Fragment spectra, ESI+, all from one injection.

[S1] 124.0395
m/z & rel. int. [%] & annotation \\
124.039 & 100 & C6H6NO2+ (precursor) \\
96.044 & 29 & C5H6NO+ \\
112.039 & 19 &  \\
57.022 & 3 &  \\
58.986 & 3 &  \\
Annotation: Best ion formula, uncertain: C6H6NO2+. Observed at 3.7 min.

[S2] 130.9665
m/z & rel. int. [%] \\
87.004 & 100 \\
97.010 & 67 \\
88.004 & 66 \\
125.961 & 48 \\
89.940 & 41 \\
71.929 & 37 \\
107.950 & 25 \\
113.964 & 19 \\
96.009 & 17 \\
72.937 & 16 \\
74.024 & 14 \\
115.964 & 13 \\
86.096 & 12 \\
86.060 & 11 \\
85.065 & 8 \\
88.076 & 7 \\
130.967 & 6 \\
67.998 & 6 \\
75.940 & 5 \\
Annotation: Probably not a sample metabolite as such: iron adduct ion, FeC2H5NO2+. Observed at 3.2 min.

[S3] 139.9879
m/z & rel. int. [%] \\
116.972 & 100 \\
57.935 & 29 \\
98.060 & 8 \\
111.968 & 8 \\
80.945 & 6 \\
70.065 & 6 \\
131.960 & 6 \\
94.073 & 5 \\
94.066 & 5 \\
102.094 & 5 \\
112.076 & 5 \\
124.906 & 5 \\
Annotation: Reads as inorganic or metal-containing ion. This scan alone may not settle the call. Observed at 3.1 min.

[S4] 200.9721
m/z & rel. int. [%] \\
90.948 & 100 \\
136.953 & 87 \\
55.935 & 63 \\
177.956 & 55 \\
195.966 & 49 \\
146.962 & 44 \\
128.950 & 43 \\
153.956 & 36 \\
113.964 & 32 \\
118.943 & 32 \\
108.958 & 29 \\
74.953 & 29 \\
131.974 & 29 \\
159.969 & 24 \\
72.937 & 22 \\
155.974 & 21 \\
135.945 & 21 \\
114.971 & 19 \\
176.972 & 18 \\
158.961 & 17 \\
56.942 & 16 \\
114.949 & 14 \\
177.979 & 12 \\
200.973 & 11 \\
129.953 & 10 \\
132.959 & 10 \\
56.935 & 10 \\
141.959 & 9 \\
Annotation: Reads as inorganic or metal-containing ion. Observed at 3.3 min.

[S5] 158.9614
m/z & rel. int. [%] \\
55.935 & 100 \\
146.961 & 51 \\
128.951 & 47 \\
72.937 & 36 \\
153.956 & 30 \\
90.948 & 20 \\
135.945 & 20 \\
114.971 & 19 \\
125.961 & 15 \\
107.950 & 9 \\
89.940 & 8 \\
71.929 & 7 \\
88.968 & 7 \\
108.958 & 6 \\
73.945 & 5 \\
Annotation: Reads as inorganic or metal-containing ion. Observed at 3.3 min.

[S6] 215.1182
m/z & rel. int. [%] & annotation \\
187.123 & 100 & C12H15N2+ \\
215.118 & 51 & C13H15N2O+ (precursor) \\
150.968 & 36 &  \\
191.973 & 15 &  \\
160.112 & 13 & C11H14N+ \\
132.959 & 13 &  \\
90.948 & 13 &  \\
170.096 & 12 & C12H12N+ \\
209.982 & 9 &  \\
150.958 & 9 &  \\
149.961 & 8 &  \\
72.937 & 8 &  \\
139.081 & 6 &  \\
167.973 & 6 &  \\
76.039 & 5 &  \\
57.006 & 5 &  \\
71.049 & 5 & C4H7O+ \\
Annotation: Best ion formula, uncertain: C13H15N2O+. This spectrum alone may not be enough to confirm it. Observed at 3.8 min.

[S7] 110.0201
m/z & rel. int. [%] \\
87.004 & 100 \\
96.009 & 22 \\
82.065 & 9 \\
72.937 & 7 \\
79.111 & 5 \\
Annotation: Probably not a sample metabolite as such: magnesium adduct ion, MgC2H4N3O+. Observed at 3.6 min.

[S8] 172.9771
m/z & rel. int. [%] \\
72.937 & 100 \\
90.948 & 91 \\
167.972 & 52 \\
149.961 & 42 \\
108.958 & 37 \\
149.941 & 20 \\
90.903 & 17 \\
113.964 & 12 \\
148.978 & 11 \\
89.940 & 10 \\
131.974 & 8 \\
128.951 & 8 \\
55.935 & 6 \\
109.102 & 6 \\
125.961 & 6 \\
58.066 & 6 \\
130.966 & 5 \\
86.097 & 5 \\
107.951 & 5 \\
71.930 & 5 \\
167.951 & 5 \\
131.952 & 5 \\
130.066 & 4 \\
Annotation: Reads as inorganic or metal-containing ion. Observed at 3.2 min.

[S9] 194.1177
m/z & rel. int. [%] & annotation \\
194.118 & 100 & C11H16NO2+ (precursor) \\
135.044 & 85 & C8H7O2+ \\
58.065 & 18 & C3H8N+ \\
107.049 & 15 & C7H7O+ \\
149.060 & 10 & C9H9O2+ \\
176.096 & 6 &  \\
84.899 & 5 &  \\
63.066 & 4 &  \\
58.976 & 4 &  \\
Annotation: [M]+ of C11H16NO2; best candidate, uncertain: (4-carboxyphenyl)methyl-trimethylazanium, C[N+](C)(C)Cc1ccc(C(=O)O)cc1. Observed at 3.5 min.
Candidates for C11H16NO2 [M]+, with the chance of each: 0.56 (4-carboxyphenyl)methyl-trimethylazanium, C[N+](C)(C)Cc1ccc(C(=O)O)cc1; 0.06 (3-carboxyphenyl)methyl-trimethylazanium, C[N+](C)(C)Cc1cccc(C(=O)O)c1; 0.38 other

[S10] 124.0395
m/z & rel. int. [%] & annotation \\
124.039 & 100 & C6H6NO2+ (precursor) \\
96.044 & 25 & C5H6NO+ \\
112.039 & 22 &  \\
111.963 & 3 &  \\
79.940 & 2 &  \\
105.891 & 2 &  \\
53.978 & 2 &  \\
Annotation: C6H6NO2+; most likely C6H5NO2 as [M+H]+. No structure assigned. Observed at 3.3 min.

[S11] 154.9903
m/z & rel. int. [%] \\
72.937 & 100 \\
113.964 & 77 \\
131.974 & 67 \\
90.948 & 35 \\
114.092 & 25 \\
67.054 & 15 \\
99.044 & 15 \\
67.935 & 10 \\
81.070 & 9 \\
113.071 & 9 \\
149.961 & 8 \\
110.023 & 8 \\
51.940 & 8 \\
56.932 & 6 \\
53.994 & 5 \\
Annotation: Reads as inorganic or metal-containing ion. Observed at 3.6 min.

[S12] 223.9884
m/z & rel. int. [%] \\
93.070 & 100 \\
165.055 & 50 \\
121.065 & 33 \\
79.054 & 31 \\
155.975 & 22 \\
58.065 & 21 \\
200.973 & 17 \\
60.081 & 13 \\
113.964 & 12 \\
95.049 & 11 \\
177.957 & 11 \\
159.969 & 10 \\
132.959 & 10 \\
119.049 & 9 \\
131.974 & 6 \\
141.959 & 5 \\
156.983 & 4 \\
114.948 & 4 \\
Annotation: Unknown. Observed at 3.5 min.

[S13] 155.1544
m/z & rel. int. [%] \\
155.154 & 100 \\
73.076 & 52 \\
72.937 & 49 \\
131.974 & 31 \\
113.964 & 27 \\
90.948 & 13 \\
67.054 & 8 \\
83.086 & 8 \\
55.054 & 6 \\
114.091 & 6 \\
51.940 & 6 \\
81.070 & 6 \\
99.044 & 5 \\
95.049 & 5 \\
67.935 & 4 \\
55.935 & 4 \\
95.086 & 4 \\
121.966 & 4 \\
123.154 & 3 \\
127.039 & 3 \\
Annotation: The ion is C9H19N2+. This scan alone may not settle the call. Observed at 3.3 min.

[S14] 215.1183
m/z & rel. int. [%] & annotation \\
187.123 & 100 & C12H15N2+ \\
215.117 & 55 & C13H15N2O+ (precursor) \\
150.969 & 30 &  \\
170.096 & 17 & C12H12N+ \\
132.958 & 12 &  \\
160.112 & 11 & C11H14N+ \\
72.937 & 10 &  \\
90.948 & 9 &  \\
191.971 & 9 &  \\
168.974 & 7 &  \\
68.050 & 6 & C4H6N+ \\
67.054 & 5 & C5H7+ \\
80.960 & 5 &  \\
121.937 & 5 &  \\
93.067 & 5 &  \\
Annotation: Best ion formula, uncertain: C13H15N2O+. This spectrum alone may not be enough to confirm it. Observed at 3.3 min.

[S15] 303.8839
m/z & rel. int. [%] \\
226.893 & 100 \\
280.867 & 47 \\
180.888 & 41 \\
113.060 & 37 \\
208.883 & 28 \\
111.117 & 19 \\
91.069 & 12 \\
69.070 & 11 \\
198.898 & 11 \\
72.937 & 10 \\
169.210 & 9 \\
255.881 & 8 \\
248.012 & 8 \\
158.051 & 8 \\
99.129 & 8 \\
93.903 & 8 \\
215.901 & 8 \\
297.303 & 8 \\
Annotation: Reads as inorganic or metal-containing ion. Observed at 3.8 min.

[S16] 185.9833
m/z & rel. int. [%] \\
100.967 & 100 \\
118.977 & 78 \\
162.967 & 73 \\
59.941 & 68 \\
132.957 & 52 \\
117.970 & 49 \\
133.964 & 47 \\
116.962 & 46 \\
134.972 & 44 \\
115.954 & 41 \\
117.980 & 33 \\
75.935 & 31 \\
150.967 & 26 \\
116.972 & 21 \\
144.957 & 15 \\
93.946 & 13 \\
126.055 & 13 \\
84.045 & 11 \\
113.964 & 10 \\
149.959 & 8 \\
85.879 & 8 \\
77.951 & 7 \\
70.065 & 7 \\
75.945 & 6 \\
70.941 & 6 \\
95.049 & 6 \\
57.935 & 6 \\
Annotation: Reads as inorganic or metal-containing ion. Observed at 3.6 min.

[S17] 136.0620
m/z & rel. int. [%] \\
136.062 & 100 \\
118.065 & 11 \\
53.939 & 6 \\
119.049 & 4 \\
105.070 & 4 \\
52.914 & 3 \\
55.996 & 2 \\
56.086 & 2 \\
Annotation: The ion is C5H6N5+. Observed at 3.8 min.

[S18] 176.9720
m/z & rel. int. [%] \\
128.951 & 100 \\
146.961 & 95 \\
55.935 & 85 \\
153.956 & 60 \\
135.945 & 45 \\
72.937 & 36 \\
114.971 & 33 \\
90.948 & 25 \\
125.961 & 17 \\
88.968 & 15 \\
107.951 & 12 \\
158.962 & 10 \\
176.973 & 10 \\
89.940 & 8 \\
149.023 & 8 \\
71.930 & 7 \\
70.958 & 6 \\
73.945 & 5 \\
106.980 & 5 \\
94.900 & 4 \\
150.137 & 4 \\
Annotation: Reads as inorganic or metal-containing ion. Observed at 3.1 min.

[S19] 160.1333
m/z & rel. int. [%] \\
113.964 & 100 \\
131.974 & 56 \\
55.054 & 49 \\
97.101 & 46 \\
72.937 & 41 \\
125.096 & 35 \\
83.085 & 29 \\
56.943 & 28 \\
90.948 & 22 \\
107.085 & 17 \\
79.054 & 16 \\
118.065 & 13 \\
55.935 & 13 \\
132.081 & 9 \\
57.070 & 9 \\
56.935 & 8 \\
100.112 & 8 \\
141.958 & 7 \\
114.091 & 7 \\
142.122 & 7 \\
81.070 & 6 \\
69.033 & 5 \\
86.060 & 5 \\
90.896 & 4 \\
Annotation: The ion is C8H18NO2+. This ion alone may not settle the call. Some main peaks are unassigned, so the spectrum may be mixed. Observed at 3.6 min.

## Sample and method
Source: Mus musculus
MS platform: Q Exactive
Study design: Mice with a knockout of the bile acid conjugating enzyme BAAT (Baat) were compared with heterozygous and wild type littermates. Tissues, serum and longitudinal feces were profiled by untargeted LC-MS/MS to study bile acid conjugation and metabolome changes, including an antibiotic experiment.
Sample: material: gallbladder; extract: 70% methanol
Dataset: BAAT knockout mouse metabolome
